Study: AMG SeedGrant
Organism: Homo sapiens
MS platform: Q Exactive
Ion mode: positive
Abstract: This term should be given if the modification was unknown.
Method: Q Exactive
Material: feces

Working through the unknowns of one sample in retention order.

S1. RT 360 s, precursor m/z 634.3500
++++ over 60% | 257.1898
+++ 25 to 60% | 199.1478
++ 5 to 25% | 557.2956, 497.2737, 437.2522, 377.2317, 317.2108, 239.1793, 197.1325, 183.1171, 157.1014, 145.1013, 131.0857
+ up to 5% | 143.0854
Small ions: 157.1014 C12H13+, 145.1013 C11H13+, 131.0857 C10H11+.

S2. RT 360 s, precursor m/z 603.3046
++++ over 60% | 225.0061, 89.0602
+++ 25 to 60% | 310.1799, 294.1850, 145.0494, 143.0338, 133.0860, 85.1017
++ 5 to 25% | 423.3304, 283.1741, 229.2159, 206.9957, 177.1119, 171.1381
Small ions: 171.1381 C10H19O2+, 143.0338 C6H7O4+, 133.0860 C6H13O3+, 89.0602 C4H9O2+, 85.1017 C6H13+.

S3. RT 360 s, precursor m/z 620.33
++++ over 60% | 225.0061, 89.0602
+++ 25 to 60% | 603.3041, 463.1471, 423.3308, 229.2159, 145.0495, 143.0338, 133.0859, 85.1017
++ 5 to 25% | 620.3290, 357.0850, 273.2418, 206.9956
Small ions: 145.0495 C6H9O4+, 133.0859 C6H13O3+, 89.0602 C4H9O2+, 85.1017 C6H13+.

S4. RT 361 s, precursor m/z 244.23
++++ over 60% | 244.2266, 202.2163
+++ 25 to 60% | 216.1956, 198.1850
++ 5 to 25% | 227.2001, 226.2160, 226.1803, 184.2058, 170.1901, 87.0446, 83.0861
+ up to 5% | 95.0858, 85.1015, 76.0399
No confident match or formula.

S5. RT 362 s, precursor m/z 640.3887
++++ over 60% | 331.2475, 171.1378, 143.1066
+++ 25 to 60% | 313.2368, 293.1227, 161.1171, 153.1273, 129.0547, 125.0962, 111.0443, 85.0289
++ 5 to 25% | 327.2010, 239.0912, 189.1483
Small ions: 171.1378 C10H19O2+, 161.1171 C8H17O3+, 153.1273 C10H17O+, 143.1066 C8H15O2+, 129.0547 C6H9O3+, 125.0962 C8H13O+, 111.0443 C6H7O2+, 85.0289 C4H5O2+.

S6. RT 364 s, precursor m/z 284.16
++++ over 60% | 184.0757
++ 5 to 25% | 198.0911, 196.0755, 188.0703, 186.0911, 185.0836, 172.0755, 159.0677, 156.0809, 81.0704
Small ions: 81.0704 C6H9+.

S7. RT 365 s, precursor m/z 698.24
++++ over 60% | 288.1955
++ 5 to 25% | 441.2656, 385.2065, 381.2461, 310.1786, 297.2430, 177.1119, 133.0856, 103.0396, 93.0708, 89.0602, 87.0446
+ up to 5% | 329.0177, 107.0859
Small ions: 133.0856 C6H13O3+, 103.0396 C4H7O3+, 89.0602 C4H9O2+, 87.0446 C4H7O2+.

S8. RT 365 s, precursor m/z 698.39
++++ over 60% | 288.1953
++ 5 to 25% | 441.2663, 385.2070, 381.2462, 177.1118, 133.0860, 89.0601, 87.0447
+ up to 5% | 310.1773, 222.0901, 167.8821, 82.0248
Small ions: 133.0860 C6H13O3+, 89.0601 C4H9O2+, 87.0447 C4H7O2+.

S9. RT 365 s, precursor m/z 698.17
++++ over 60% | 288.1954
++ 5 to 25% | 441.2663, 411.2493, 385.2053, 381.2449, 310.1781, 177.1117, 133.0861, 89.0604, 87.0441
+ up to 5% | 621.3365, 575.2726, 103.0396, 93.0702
Small ions: 133.0861 C6H13O3+, 87.0441 C4H7O2+.

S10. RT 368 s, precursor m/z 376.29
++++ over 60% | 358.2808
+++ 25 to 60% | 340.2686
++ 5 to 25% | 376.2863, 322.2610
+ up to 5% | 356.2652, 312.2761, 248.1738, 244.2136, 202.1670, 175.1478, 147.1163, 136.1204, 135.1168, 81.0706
Not annotated.

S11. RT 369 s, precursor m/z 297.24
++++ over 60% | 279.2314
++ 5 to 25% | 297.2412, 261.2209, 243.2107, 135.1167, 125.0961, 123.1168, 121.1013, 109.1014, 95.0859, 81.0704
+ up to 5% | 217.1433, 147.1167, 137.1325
Small ions: 95.0859 C7H11+, 81.0704 C6H9+.

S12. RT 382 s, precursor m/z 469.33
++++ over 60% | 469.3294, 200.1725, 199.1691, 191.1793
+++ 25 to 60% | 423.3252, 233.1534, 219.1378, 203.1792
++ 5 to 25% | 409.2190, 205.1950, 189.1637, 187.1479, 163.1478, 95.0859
Small ions: 163.1478 C12H19+, 95.0859 C7H11+.

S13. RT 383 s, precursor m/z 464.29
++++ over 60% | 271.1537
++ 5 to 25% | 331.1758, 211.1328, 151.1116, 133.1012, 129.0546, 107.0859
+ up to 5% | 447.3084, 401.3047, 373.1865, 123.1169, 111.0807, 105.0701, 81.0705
Small ions: 151.1116 C10H15O+, 133.1012 C10H13+, 129.0546 C6H9O3+, 107.0859 C8H11+.

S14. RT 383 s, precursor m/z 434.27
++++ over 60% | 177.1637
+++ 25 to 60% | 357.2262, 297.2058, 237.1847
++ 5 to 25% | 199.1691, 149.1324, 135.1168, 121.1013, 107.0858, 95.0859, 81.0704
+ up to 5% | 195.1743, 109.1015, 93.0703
Small ions: 149.1324 C11H17+, 135.1168 C10H15+, 121.1013 C9H13+, 107.0858 C8H11+, 95.0859 C7H11+, 81.0704 C6H9+.

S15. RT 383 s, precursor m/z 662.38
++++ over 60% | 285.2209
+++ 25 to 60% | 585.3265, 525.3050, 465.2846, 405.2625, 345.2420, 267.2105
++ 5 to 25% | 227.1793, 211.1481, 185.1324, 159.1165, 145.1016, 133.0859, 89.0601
Small ions: 159.1165 C12H15+, 145.1016 C11H13+, 133.0859 C6H13O3+, 89.0601 C4H9O2+.

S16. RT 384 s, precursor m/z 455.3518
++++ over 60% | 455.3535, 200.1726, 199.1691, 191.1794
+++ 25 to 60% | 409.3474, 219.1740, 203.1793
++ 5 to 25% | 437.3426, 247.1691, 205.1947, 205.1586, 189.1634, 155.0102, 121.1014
Small ions: 121.1014 C9H13+.

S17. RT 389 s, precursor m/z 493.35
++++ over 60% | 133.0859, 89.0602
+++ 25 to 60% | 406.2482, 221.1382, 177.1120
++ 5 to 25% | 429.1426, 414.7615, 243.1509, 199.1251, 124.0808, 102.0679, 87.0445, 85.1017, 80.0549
Small ions: 133.0859 C6H13O3+, 89.0602 C4H9O2+, 87.0445 C4H7O2+, 85.1017 C6H13+.

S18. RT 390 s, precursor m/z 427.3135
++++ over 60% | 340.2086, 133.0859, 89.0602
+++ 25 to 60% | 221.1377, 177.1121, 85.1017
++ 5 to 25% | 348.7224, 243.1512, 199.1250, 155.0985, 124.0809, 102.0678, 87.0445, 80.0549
Small ions: 133.0859 C6H13O3+, 89.0602 C4H9O2+, 87.0445 C4H7O2+, 85.1017 C6H13+.

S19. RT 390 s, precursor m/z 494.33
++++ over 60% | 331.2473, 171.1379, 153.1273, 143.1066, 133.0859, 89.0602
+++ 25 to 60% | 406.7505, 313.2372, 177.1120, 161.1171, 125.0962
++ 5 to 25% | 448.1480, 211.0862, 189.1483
Small ions: 171.1379 C10H19O2+, 161.1171 C8H17O3+, 153.1273 C10H17O+, 143.1066 C8H15O2+, 133.0859 C6H13O3+, 125.0962 C8H13O+, 89.0602 C4H9O2+.

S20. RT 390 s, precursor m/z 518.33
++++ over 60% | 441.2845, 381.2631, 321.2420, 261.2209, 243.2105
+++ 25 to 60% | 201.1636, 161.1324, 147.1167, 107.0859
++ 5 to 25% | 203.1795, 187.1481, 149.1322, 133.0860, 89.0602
Small ions: 161.1324 C12H17+, 149.1322 C11H17+, 147.1167 C11H15+, 133.0860 C6H13O3+, 107.0859 C8H11+, 89.0602 C4H9O2+.

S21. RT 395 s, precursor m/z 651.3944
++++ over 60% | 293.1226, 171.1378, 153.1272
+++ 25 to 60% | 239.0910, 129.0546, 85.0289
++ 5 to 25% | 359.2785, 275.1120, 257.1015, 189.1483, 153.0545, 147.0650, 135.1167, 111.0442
Small ions: 171.1378 C10H19O2+, 153.1272 C10H17O+, 153.0545 C8H9O3+, 135.1167 C10H15+, 129.0546 C6H9O3+, 111.0442 C6H7O2+, 85.0289 C4H5O2+.

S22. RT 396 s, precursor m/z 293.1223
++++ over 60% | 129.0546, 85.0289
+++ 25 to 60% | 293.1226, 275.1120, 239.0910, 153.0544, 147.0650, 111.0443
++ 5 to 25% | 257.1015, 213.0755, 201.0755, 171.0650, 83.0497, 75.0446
Small ions: 153.0544 C8H9O3+, 129.0546 C6H9O3+, 111.0443 C6H7O2+, 85.0289 C4H5O2+, 83.0497 C5H7O+, 75.0446 C3H7O2+.

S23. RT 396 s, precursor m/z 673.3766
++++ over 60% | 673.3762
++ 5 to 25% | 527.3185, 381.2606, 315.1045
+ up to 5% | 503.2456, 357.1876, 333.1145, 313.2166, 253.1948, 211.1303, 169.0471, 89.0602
Not annotated.

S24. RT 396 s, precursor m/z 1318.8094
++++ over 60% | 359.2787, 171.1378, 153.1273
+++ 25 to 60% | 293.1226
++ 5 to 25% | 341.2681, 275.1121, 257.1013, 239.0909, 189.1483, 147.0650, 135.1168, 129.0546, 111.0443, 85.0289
Small ions: 171.1378 C10H19O2+, 153.1273 C10H17O+, 135.1168 C10H15+, 129.0546 C6H9O3+, 111.0443 C6H7O2+, 85.0289 C4H5O2+.

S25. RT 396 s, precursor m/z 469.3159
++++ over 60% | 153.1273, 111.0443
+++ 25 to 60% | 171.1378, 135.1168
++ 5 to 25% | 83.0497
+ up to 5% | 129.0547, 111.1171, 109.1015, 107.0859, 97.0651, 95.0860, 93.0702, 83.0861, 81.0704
Small ions: 171.1378 C10H19O2+, 153.1273 C10H17O+, 135.1168 C10H15+, 111.0443 C6H7O2+, 83.0497 C5H7O+.

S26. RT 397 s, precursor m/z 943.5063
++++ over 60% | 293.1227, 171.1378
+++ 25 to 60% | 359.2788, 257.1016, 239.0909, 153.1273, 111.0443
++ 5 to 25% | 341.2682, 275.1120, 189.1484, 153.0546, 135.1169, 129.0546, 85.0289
Small ions: 171.1378 C10H19O2+, 153.1273 C10H17O+, 153.0546 C8H9O3+, 135.1169 C10H15+, 129.0546 C6H9O3+, 111.0443 C6H7O2+, 85.0289 C4H5O2+.

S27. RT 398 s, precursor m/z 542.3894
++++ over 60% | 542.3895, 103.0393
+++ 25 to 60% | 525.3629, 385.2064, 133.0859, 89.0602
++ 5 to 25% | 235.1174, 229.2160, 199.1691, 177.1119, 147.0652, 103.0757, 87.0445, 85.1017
Small ions: 147.0652 C6H11O4+, 133.0859 C6H13O3+, 103.0757 C5H11O2+, 103.0393 C4H7O3+, 89.0602 C4H9O2+, 87.0445 C4H7O2+, 85.1017 C6H13+.

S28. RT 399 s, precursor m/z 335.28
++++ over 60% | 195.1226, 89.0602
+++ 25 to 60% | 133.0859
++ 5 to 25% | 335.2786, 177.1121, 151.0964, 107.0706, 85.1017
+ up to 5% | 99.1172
Small ions: 133.0859 C6H13O3+, 107.0706 C4H11O3+, 89.0602 C4H9O2+, 85.1017 C6H13+.

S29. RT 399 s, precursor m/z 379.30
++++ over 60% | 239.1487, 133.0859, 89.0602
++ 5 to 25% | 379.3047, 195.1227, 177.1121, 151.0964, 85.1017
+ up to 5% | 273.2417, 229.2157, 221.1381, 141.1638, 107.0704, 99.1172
Small ions: 133.0859 C6H13O3+, 89.0602 C4H9O2+, 85.1017 C6H13+.
